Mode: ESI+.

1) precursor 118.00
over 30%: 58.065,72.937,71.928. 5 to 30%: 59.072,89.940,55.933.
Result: Likely inorganic or metal-containing ion. Retention time: 5.1 min.

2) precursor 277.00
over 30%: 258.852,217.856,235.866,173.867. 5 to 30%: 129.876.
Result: Likely inorganic or metal-containing ion. A better scan would help confirm this. Retention time: 5.1 min.

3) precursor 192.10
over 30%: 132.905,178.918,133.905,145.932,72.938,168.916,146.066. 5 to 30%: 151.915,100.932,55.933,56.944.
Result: Likely inorganic or metal-containing ion. Retention time: 5.1 min.

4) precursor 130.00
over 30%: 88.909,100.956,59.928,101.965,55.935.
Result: Likely inorganic or metal-containing ion. A better scan would help confirm this. Retention time: 5.1 min.

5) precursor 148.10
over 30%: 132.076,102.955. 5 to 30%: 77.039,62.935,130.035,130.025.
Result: Likely inorganic or metal-containing ion. A better scan would help confirm this. Retention time: 5.1 min.

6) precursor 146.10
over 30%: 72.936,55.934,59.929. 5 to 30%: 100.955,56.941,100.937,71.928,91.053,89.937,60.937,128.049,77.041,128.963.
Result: Likely inorganic or metal-containing ion. Retention time: 5.1 min.

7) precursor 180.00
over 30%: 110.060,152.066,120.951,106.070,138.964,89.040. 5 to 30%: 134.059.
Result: Likely inorganic or metal-containing ion. A better scan would help confirm this. Retention time: 5.1 min.

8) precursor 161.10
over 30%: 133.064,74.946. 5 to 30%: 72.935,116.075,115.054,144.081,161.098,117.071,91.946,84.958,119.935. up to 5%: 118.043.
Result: Likely inorganic or metal-containing ion. A better scan would help confirm this. Retention time: 5.1 min.

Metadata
MS platform: ABI Sciex 5600 TripleTOF
Run type: standard
Sample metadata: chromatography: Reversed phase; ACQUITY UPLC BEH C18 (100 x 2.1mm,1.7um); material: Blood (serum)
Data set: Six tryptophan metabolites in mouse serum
